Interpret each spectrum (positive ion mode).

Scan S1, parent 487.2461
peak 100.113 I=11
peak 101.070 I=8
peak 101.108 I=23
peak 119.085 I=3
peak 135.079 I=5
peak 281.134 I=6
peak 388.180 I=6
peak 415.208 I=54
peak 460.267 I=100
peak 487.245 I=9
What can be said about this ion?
Small ions: 101.108 C5H13N2+, 101.070 C4H9N2O+, 100.113 C6H14N+. No formula scored well. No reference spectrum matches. tR 0.6 min.

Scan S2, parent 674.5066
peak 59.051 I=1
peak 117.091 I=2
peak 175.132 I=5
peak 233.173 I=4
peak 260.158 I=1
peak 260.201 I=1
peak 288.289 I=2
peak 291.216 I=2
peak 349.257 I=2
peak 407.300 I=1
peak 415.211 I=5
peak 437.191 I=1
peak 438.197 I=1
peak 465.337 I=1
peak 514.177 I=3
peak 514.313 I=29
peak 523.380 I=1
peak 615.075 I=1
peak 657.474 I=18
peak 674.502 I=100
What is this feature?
Tentative composition C33H72NO12+. This scan alone may not settle the call. tR 0.7 min.

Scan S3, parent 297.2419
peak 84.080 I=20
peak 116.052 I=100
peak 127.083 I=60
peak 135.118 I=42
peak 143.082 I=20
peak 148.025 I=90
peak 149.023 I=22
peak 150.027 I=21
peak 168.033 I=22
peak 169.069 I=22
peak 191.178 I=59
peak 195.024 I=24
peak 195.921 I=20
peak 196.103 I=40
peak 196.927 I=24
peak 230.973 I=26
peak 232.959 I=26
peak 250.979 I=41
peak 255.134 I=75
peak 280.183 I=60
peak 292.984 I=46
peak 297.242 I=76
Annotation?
Small ions: 135.118 C10H15+, 84.080 C5H10N+. Commonly read as 84.080 (lysine or pipecolate immonium), though other structures fit. No formula scored well. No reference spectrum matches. tR 0.8 min.

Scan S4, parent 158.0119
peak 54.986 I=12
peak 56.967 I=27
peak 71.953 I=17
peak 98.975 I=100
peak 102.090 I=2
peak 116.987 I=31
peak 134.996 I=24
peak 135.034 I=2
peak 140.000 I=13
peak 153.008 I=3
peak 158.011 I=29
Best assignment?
Reads as inorganic or metal-containing ion. (p = 0.80). tR 1.0 min.

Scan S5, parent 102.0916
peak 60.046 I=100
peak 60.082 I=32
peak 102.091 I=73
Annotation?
Tentative composition C5H12NO+. tR 1.4 min.

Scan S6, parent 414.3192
peak 71.087 I=3
peak 88.113 I=7
peak 89.061 I=4
peak 121.064 I=13 (C8H9O+)
peak 133.085 I=4
peak 165.090 I=12 (C10H13O2+)
peak 177.110 I=3
peak 209.117 I=7 (C12H17O3+)
peak 247.204 I=3
peak 271.153 I=87 (C14H23O5+)
peak 291.233 I=3
peak 292.983 I=3
peak 397.294 I=100 (C23H41O5+ (NH3 lost))
peak 414.319 I=62 (precursor)
Identity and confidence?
Tentatively CCCCCCC(C)(C)c1ccc(OCCOCCOCCOCCO)cc1 or a related isomer (C23H40O5, [M+NH4]+). (p = 0.51). tR 1.6 min.
Chance of each structure for C23H40O5 [M+NH4]+: CCCCCCC(C)(C)c1ccc(OCCOCCOCCOCCO)cc1: 0.41; nonoxynol 4, CCCCCCCCCc1ccc(OCCOCCOCCOCCO)cc1: 0.10; something else: 0.49

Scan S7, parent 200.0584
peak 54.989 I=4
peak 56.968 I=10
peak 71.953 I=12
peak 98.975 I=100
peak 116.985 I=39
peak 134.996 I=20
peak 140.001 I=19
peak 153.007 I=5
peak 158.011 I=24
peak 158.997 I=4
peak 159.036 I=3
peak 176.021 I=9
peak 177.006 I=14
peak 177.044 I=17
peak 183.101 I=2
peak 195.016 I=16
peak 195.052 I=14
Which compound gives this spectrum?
Likely calcium adduct ion: CaC7H14NO3+. (p = 0.80). tR 2.6 min.

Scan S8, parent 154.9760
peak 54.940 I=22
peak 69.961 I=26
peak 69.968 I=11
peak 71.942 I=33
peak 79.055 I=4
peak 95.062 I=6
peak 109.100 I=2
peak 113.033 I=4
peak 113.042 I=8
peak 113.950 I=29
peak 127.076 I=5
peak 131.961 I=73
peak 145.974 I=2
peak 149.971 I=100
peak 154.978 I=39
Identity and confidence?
Reads as inorganic or metal-containing ion. (p = 0.80). tR 2.8 min.

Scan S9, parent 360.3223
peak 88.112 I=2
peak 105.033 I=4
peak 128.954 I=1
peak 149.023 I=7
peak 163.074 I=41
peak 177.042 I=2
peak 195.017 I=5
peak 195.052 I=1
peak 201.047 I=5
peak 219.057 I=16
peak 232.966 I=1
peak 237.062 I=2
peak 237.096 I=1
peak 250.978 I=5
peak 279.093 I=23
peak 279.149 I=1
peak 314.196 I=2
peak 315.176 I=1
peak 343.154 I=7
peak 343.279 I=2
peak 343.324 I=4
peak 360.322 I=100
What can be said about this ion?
Tentative composition C22H43NNaO+. This ion alone may not settle the call. tR 4.8 min.

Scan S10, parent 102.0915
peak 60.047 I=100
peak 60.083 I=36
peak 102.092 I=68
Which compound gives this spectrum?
Tentative composition C5H12NO+. tR 5.0 min.

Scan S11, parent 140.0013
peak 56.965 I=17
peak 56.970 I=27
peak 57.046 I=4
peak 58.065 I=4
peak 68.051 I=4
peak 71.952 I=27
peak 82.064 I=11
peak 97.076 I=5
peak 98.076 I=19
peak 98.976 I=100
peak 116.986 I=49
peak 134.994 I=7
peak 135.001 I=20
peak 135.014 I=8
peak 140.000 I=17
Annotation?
Reads as inorganic or metal-containing ion. (p = 0.80). tR 5.0 min.

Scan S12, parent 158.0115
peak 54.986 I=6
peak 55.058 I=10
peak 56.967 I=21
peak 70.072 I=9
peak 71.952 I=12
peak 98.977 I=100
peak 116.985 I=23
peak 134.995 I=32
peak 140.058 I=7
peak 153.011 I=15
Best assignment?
Reads as inorganic or metal-containing ion. (p = 0.80). tR 5.0 min.

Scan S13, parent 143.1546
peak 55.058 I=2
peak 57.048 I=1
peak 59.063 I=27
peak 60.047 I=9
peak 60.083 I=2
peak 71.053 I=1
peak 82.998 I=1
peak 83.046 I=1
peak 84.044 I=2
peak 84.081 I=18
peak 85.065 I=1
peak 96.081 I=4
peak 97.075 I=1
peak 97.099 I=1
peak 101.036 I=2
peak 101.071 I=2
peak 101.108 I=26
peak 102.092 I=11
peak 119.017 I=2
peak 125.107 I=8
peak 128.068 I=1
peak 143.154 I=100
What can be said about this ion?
Neutral losses: C3H6 to 101.108, C3H9N to 84.081. Small ions: 101.108 C5H13N2+, 84.081 C5H10N+. Commonly read as 84.081 (lysine or pipecolate immonium), though other structures fit. No formula scored well. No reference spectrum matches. tR 5.1 min.

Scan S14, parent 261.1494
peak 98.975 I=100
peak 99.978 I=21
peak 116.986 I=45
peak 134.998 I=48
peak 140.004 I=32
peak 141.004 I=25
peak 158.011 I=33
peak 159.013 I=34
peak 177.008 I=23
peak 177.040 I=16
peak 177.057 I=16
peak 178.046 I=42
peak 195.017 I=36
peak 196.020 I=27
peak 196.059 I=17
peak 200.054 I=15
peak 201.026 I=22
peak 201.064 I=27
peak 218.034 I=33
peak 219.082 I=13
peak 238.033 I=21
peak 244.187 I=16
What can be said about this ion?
Tentative composition C16H21O3+. This ion alone may not settle the call. tR 5.7 min.

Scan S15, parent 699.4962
peak 120.969 I=2 (C2H2O4P+)
peak 518.555 I=1
peak 537.392 I=23 (C28H58O7P+)
peak 537.425 I=2
peak 560.471 I=12
peak 579.534 I=15 (C35H72NaO4+)
peak 601.515 I=26 (C37H70NaO4+ (H3PO4 lost))
peak 601.543 I=3
peak 611.255 I=2
peak 622.638 I=2
peak 624.604 I=18
peak 699.492 I=100 (precursor)
Best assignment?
Tentative composition C37H73NaO8P+. This scan alone may not settle the call. (p = 0.70). tR 7.5 min.

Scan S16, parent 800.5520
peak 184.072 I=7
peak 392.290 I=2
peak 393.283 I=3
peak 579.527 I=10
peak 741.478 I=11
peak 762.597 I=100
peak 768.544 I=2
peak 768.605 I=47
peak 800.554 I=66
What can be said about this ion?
Tentative composition C45H80NNaO7P+. This ion alone may not settle the call. Some main peaks are unassigned, so the spectrum may be mixed. tR 7.5 min.

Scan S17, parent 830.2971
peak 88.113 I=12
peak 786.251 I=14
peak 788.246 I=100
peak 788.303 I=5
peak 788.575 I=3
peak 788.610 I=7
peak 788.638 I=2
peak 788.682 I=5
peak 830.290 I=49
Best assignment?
Neutral losses: C3H6 to 788.246. Small ions: 88.113 C5H14N+. No formula scored well. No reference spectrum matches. tR 8.7 min.

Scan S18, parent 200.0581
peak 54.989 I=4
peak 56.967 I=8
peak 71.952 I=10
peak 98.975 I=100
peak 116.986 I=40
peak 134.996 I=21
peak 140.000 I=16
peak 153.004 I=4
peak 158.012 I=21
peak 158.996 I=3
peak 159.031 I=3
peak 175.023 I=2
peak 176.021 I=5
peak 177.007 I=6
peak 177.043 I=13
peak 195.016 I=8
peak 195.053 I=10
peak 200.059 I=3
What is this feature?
Likely calcium adduct ion: CaC7H14NO3+. (p = 0.80). tR 9.6 min.

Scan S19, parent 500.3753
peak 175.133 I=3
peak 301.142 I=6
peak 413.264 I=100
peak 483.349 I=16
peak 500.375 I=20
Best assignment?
Neutral losses: NH3 to 483.349. Ranked ion formulas (unconfirmed): C31H50NO4+ 0.32. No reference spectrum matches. tR 10.6 min.

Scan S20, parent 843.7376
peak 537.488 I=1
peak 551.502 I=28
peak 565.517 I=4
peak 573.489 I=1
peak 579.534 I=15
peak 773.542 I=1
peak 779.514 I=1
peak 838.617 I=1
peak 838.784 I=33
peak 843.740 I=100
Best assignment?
The ion is C52H100NaO6+. Class: Glycerolipids. This ion alone may not settle the call. (p = 0.98). tR 10.7 min.

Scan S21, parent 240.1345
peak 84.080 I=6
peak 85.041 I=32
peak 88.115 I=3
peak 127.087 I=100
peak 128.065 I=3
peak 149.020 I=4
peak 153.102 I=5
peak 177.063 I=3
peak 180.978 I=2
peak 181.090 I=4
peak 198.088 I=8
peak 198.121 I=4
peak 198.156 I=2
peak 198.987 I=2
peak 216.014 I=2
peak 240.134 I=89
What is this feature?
Small ions: 85.041 C3H5N2O+, 84.080 C5H10N+. Ranked ion formulas (unconfirmed): C11H18N3O3+ 0.19. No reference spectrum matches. tR 10.9 min.

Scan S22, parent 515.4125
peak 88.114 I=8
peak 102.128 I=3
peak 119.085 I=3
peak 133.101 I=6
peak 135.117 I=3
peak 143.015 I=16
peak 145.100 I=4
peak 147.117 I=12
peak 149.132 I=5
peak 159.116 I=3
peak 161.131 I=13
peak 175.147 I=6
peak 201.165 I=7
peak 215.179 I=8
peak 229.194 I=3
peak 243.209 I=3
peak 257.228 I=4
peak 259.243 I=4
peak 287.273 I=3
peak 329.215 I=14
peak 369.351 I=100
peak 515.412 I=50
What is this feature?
Ranked ion formulas (unconfirmed): C30H59O4S+ 0.67. If right, neutral C30H58O4S, [M+H]+. If C30H59O4S+: assigned ions: 329.215 C18H33O3S+, 215.179 C16H23+, 175.147 C13H19+, 161.131 C12H17+, 149.132 C11H17+, 147.117 C11H15+, 143.015 C6H7O2S+, 133.101 C10H13+. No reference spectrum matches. tR 11.2 min.

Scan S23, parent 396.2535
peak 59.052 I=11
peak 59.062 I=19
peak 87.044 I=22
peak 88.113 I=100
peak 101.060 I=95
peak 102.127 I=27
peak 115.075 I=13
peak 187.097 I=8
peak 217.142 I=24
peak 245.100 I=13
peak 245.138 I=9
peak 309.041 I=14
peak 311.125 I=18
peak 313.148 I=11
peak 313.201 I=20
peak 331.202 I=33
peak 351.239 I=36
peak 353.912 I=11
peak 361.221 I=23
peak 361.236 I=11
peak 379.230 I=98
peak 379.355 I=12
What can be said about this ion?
Small ions: 102.127 C6H16N+, 87.044 C4H7O2+. No formula scored well. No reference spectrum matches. tR 16.6 min.

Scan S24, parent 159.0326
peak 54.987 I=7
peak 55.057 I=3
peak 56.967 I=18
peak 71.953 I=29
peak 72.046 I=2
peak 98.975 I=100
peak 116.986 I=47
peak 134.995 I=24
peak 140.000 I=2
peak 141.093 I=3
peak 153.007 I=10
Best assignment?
Reads as inorganic or metal-containing ion. (p = 0.80). tR 18.0 min.

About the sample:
Material: lipid standards
Run type: standard
Data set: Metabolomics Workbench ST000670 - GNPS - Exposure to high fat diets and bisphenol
